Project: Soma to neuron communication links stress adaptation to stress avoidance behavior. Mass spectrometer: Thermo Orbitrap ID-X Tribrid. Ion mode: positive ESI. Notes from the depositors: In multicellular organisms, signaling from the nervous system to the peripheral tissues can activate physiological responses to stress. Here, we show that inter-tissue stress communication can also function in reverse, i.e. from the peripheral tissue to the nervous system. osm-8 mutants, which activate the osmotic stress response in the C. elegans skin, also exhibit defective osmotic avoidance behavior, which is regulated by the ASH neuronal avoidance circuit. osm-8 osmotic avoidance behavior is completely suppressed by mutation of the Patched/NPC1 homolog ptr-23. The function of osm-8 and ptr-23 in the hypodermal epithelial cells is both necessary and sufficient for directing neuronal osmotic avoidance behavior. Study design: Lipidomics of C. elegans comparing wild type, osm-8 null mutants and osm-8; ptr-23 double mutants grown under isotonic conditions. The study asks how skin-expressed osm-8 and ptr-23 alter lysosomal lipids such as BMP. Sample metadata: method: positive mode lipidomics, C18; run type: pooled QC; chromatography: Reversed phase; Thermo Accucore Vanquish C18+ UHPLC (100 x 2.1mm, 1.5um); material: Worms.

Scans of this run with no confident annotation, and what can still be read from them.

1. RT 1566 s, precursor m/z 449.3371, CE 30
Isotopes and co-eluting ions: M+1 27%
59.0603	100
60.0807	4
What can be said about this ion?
Tentative composition C26H45N2O4+. (p = 0.85).
Peak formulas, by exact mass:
59.0603 C2H7N2+

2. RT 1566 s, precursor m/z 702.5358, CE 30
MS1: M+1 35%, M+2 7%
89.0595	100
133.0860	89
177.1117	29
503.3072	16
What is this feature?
Tentative composition C35H76NO12+. (p = 0.58).
Peak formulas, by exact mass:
89.0595 C4H9O2+
133.0860 C6H13O3+
177.1117 C8H17O4+
Structure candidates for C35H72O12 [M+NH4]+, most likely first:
CCCCCCCCCCCCCOCCOCCOCCOCCOCCOCCOCCOCCOCCOCCOCCO: 0.41
none of these: 0.59

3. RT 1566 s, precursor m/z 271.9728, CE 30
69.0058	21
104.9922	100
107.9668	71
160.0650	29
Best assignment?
Probably not a sample metabolite as such: salt cluster ion, C4H6NO7Na4+. (p = 0.95)

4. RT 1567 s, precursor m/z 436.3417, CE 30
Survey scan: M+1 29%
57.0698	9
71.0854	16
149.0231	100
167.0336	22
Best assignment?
Ion C26H46NO4+, likely [M+NH4]+ of C26H42O4; structure open. Likely class: Benzene and substituted derivatives. (p = 0.93).
Peak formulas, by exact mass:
57.0698 C4H9+
71.0854 C5H11+
149.0231 C8H5O3+
167.0336 C8H7O4+
Structure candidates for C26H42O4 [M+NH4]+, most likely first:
Dinonyl phthalate, CCCCCCCCCOC(=O)c1ccccc1C(=O)OCCCCCCCCC: 0.11
Octyl decyl phthalate, CCCCCCCCCCOC(=O)c1ccccc1C(=O)OCCCCCCCC: 0.05
1-O-heptyl 2-O-undecyl benzene-1,2-dicarboxylate, CCCCCCCCCCCOC(=O)c1ccccc1C(=O)OCCCCCCC: 0.04
bis(2-ethylheptyl) benzene-1,2-dicarboxylate, CCCCCC(CC)COC(=O)c1ccccc1C(=O)OCC(CC)CCCCC: 0.03
none of these: 0.77

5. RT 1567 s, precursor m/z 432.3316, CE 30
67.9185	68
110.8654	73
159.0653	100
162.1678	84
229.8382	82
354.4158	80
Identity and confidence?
Ion formula C23H46NO6+; adduct and structure open. A better scan would help confirm this. Some main peaks are unassigned, so the spectrum may be mixed. The spectrum may be mixed.

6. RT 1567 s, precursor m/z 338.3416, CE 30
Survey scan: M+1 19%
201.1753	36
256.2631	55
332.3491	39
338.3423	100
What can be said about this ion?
Tentative composition C22H44NO+.

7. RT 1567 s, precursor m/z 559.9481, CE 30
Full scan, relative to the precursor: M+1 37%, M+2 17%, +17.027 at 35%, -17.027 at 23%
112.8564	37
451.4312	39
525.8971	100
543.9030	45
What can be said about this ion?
Reads as inorganic or metal-containing ion. (p = 0.65)

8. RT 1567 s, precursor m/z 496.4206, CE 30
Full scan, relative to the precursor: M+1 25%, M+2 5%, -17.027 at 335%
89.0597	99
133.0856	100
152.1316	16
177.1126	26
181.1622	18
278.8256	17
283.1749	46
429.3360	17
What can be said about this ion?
Ion C26H58NO7+, likely [M+NH4]+ of C26H54O7; structure open. (p = 0.89).
Peak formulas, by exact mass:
283.1749 C12H27O7+
Structure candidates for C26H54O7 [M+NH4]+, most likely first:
3,6,9,12,15,18-Hexaoxadotriacontan-1-ol, CCCCCCCCCCCCCCOCCOCCOCCOCCOCCOCCO: 0.30
CCCCCCCCCCCCC(C)OCCOCCOCCOCCOCCOCCO (in silico): 0.07
none of these: 0.63

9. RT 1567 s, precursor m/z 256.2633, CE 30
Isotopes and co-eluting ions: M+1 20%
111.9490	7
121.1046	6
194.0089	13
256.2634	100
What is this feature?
Tentative composition C16H34NO+. May be an in-source fragment.

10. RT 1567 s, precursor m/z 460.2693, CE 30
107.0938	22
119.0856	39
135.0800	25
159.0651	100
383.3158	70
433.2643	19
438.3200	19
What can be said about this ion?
Fragments with one fitting formula: 159.0651 C7H11O4+, 135.0800 C9H11O+, 119.0856 C9H11+. The spectrum may be mixed.

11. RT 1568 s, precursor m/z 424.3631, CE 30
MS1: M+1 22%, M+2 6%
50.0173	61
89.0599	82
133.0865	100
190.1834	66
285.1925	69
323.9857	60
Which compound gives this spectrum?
Tentatively Laureth-5, CCCCCCCCCCCCOCCOCCOCCOCCOCCO or a related isomer (C22H46O6, [M+NH4]+). Some main peaks are unassigned, so the spectrum may be mixed.

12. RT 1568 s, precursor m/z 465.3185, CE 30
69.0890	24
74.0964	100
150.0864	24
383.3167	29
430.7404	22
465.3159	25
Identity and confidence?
Ion formula C25H46NaO6+; adduct and structure open. This ion alone may not settle the call. Some main peaks are unassigned, so the spectrum may be mixed. The spectrum may be mixed.

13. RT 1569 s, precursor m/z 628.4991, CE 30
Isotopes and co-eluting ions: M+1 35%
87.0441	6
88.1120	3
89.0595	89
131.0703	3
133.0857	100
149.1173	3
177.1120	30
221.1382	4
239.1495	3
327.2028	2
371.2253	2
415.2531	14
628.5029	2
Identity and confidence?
Tentatively CCCCCCCCCCCCCCOCCOCCOCCOCCOCCOCCOCCOCCOCCO or a related isomer (C32H66O10, [M+NH4]+). Likely class: Organooxygen compounds. (p = 0.65).
Peak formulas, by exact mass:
87.0441 C4H7O2+
89.0595 C4H9O2+
133.0857 C6H13O3+
177.1120 C8H17O4+
221.1382 C10H21O5+
415.2531 C18H39O10+
628.5029 C32H70NO10+ precursor
Structure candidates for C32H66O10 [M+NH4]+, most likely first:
CCCCCCCCCCCCCCOCCOCCOCCOCCOCCOCCOCCOCCOCCO: 0.65
none of these: 0.35

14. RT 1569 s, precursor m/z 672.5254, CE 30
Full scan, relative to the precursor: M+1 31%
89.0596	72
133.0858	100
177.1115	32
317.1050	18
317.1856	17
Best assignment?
Ion C34H74NO11+, likely [M+NH4]+ of C34H70O11; structure open. (p = 0.72).
Peak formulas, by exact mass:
89.0596 C4H9O2+
133.0858 C6H13O3+
177.1115 C8H17O4+
Structure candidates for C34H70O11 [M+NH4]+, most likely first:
CCCCCCCCCCCCCCOCCOCCOCCOCCOCCOCCOCCOCCOCCOCCO: 0.18
CCCCCCCOCCOCCOCCOCCOCCOCCOCCOCCOCCOCCOCCCCCCC: 0.03
none of these: 0.79

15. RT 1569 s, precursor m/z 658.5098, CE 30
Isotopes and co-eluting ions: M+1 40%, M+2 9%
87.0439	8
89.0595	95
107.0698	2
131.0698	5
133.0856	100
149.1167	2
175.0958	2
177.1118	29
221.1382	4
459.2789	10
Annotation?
Ion C33H72NO11+, likely [M+NH4]+ of C33H68O11; structure open. Likely class: Organooxygen compounds. (p = 0.78).
Peak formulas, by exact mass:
87.0439 C4H7O2+
89.0595 C4H9O2+
131.0698 C6H11O3+
133.0856 C6H13O3+
177.1118 C8H17O4+
221.1382 C10H21O5+
459.2789 C20H43O11+
Structure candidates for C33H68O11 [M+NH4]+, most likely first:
C13-Alcohol-10-ethoxylate, CCCCCCCCCCCCCOCCOCCOCCOCCOCCOCCOCCOCCOCCOCCO: 0.23
CCCCCCCCCCCC(C)OCCOCCOCCOCCOCCOCCOCCOCCOCCOCCO: 0.20
CC(C)CCCCCCCCCCOCCOCCOCCOCCOCCOCCOCCOCCOCCOCCO: 0.05
none of these: 0.52

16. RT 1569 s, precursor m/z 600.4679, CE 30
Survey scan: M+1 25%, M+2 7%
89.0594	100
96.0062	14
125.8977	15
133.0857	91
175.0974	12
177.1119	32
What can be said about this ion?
Likely Polidocanol, CCCCCCCCCCCCOCCOCCOCCOCCOCCOCCOCCOCCOCCO or a close isomer (C30H62O10, [M+NH4]+). Likely class: Organooxygen compounds. (p = 0.83).
Peak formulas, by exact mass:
89.0594 C4H9O2+
133.0857 C6H13O3+
177.1119 C8H17O4+
Structure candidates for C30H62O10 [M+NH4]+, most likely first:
Polidocanol, CCCCCCCCCCCCOCCOCCOCCOCCOCCOCCOCCOCCOCCO: 0.83
none of these: 0.17

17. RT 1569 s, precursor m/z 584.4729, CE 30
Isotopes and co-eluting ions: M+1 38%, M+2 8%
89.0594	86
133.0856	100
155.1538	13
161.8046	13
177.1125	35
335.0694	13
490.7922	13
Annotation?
Tentatively CCCCCCCCCCCCCCOCCOCCOCCOCCOCCOCCOCCOCCO or a related isomer (C30H62O9, [M+NH4]+). Likely class: Organooxygen compounds. (p = 0.58).
Peak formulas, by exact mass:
89.0594 C4H9O2+
133.0856 C6H13O3+
177.1125 C8H17O4+
Structure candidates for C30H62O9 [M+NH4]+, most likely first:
CCCCCCCCCCCCCCOCCOCCOCCOCCOCCOCCOCCOCCO: 0.58
none of these: 0.42

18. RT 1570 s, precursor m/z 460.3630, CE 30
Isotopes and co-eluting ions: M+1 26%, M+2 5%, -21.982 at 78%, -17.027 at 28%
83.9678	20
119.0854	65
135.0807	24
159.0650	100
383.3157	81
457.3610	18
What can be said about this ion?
Tentative composition C25H50NO6+.
Peak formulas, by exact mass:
119.0854 C9H11+
135.0807 C9H11O+
159.0650 C7H11O4+
383.3157 C23H43O4+ (loss of C2H7NO2)

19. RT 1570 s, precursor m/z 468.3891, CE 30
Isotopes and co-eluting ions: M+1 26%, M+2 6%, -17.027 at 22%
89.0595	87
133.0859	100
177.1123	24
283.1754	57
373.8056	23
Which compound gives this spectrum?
Ion C24H54NO7+, likely [M+NH4]+ of C24H50O7; structure open. Likely class: Organooxygen compounds. (p = 0.77).
Peak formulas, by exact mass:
283.1754 C12H27O7+
Structure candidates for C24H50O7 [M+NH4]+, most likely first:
Hexaethylene glycol monododecyl ether, CCCCCCCCCCCCOCCOCCOCCOCCOCCOCCO: 0.14
CCCCCCCCCCC(C)OCCOCCOCCOCCOCCOCCO (in silico): 0.10
CC(C)CC(C)CC(CC(C)C)OCCOCCOCCOCCOCCOCCO: 0.05
none of these: 0.71

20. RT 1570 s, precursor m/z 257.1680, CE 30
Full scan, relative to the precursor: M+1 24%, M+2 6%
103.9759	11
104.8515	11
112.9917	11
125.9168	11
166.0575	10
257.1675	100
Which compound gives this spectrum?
Tentative composition C13H25N2OS+. A better scan would help confirm this.

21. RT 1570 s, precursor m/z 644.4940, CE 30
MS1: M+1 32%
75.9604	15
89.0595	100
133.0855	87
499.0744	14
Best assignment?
Tentatively CCCCCCCCCCCCOCCOCCOCCOCCOCCOCCOCCOCCOCCOCCO or a related isomer (C32H66O11, [M+NH4]+). Likely class: Organooxygen compounds. (p = 0.52).
Peak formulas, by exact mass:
89.0595 C4H9O2+
133.0855 C6H13O3+
Structure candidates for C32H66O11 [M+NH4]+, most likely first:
CCCCCCCCCCCCOCCOCCOCCOCCOCCOCCOCCOCCOCCOCCO: 0.52
CCCCCCOCCOCCOCCOCCOCCOCCOCCOCCOCCOCCOCCCCCC: 0.07
CCCCCCCOCCOCCOCCOCCOCCOCCOCCOCCOCCOCCOCCCCC: 0.06
none of these: 0.35

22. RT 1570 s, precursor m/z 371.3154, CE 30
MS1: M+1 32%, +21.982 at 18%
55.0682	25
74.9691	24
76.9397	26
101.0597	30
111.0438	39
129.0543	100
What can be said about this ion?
Tentatively Dioctyl adipate, CCCCCCCCOC(=O)CCCCC(=O)OCCCCCCCC or a related isomer (C22H42O4, [M+H]+). Likely class: Fatty Acyls. (p = 0.51).
Peak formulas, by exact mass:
101.0597 C5H9O2+
111.0438 C6H7O2+
129.0543 C6H9O3+
Structure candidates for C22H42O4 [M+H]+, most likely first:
Di(2-ethylhexyl) adipate, CCCCC(CC)COC(=O)CCCCC(=O)OCC(CC)CCCC: 0.30
Dioctyl adipate, CCCCCCCCOC(=O)CCCCC(=O)OCCCCCCCC: 0.10
none of these: 0.60

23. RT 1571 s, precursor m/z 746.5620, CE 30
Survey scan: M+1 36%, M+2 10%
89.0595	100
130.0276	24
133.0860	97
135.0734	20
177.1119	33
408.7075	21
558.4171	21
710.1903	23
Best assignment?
Tentative composition C37H80NO13+. Likely class: Organooxygen compounds. (p = 0.90).
Peak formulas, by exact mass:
89.0595 C4H9O2+
133.0860 C6H13O3+
177.1119 C8H17O4+

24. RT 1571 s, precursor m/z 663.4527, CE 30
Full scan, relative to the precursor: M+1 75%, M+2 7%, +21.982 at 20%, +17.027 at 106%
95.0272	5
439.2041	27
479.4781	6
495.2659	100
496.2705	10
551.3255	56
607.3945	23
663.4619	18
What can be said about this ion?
Likely Tris(2,4-di-tert-butylphenyl)phosphate, CC(C)(C)c1ccc(OP(=O)(Oc2ccc(C(C)(C)C)cc2C(C)(C)C)Oc2ccc(C(C)(C)C)cc2C(C)(C)C)c(C(C)(C)C)c1 (C42H63O4P, [M+H]+).

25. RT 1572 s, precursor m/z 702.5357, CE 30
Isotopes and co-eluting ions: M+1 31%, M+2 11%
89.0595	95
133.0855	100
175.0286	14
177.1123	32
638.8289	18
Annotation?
Ion C35H76NO12+, likely [M+NH4]+ of C35H72O12; structure open. Likely class: Organooxygen compounds. (p = 0.81).
Peak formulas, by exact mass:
89.0595 C4H9O2+
133.0855 C6H13O3+
177.1123 C8H17O4+
Structure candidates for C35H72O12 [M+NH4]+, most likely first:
CCCCCCCCCCCCCOCCOCCOCCOCCOCCOCCOCCOCCOCCOCCOCCO: 0.49
CC(C)CCCCCCCCCCOCCOCCOCCOCCOCCOCCOCCOCCOCCOCCOCCO: 0.03
none of these: 0.48

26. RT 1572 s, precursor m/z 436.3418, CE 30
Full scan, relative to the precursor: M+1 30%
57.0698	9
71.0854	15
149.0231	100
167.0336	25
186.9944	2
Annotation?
Ion C26H46NO4+, likely [M+NH4]+ of C26H42O4; structure open. Likely class: Benzene and substituted derivatives. (p = 0.93).
Peak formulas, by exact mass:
57.0698 C4H9+
71.0854 C5H11+
149.0231 C8H5O3+
167.0336 C8H7O4+
Structure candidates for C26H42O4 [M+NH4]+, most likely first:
Dinonyl phthalate, CCCCCCCCCOC(=O)c1ccccc1C(=O)OCCCCCCCCC: 0.11
Octyl decyl phthalate, CCCCCCCCCCOC(=O)c1ccccc1C(=O)OCCCCCCCC: 0.05
1-O-heptyl 2-O-undecyl benzene-1,2-dicarboxylate, CCCCCCCCCCCOC(=O)c1ccccc1C(=O)OCCCCCCC: 0.04
bis(2-ethylheptyl) benzene-1,2-dicarboxylate, CCCCCC(CC)COC(=O)c1ccccc1C(=O)OCC(CC)CCCCC: 0.03
none of these: 0.77

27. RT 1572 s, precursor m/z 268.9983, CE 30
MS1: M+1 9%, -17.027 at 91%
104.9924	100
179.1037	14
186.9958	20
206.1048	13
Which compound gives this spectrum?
Probably not a sample metabolite as such: salt cluster ion, C6H9O6Na4+. A better scan would help confirm this. (p = 0.95)

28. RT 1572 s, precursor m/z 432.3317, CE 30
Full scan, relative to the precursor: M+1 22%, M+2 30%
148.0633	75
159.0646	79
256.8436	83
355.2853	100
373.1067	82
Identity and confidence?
Ion formula C23H46NO6+; adduct and structure open. A better scan would help confirm this. Some main peaks are unassigned, so the spectrum may be mixed.

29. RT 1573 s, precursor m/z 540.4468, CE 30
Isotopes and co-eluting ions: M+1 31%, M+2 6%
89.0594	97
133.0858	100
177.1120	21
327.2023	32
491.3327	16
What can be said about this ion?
Tentatively CCCCCCCCCCCCCCOCCOCCOCCOCCOCCOCCOCCO or a related isomer (C28H58O8, [M+NH4]+). Likely class: Organooxygen compounds. (p = 0.60).
Structure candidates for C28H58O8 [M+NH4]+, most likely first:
CCCCCCCCCCCCCCOCCOCCOCCOCCOCCOCCOCCO: 0.60
none of these: 0.40
